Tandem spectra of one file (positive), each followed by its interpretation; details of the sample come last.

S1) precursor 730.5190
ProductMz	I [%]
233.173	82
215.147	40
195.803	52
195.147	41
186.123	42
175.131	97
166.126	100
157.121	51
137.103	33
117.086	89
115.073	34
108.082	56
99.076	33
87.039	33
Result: Tentative composition C41H74NNaO6P+. This ion alone may not settle the call. RT = 6.1 min

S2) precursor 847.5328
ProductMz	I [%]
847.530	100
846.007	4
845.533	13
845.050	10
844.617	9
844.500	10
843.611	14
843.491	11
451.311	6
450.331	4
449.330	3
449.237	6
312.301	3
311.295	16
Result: Tentative composition C45H81KN2O8P+. This ion alone may not settle the call. RT = 5.5 min

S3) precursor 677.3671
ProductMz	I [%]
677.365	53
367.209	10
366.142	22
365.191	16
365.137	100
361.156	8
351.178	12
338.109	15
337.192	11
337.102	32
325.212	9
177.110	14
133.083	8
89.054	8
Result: Candidate ion formulas, none certain: C40H53O9+, score 0.14. RT = 2.9 min

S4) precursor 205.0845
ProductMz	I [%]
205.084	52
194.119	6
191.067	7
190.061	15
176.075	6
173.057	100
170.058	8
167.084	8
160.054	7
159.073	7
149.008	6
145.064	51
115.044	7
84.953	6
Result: Tentative composition C12H13O3+. Possibly formed in the source. RT = 2.7 min

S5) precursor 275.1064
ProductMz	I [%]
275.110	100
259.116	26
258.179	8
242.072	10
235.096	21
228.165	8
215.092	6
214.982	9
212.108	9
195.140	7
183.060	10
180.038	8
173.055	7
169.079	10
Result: Precursor loses HPO3 to 195.140. RT = 2.0 min

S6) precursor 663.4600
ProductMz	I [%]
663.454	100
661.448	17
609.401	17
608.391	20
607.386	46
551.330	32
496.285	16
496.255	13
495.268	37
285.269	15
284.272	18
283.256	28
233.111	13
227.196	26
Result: Tentative composition C42H64O4P+. A better scan would help confirm this. RT = 7.0 min

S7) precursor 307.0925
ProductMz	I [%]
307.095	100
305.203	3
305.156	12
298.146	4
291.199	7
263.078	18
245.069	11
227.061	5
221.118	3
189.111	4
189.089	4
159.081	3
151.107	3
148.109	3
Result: No confident match or formula. RT = 3.9 min

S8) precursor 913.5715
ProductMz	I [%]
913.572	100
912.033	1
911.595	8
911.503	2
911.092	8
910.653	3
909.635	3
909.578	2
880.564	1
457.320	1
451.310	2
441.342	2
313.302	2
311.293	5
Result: Tentative composition C40H85N2O20+. This ion alone may not settle the call. RT = 5.5 min

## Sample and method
Sample origin: Homo sapiens
Instrument: maXis
Clinical group: healthy
Material: skin
Project: DrugMetabolism
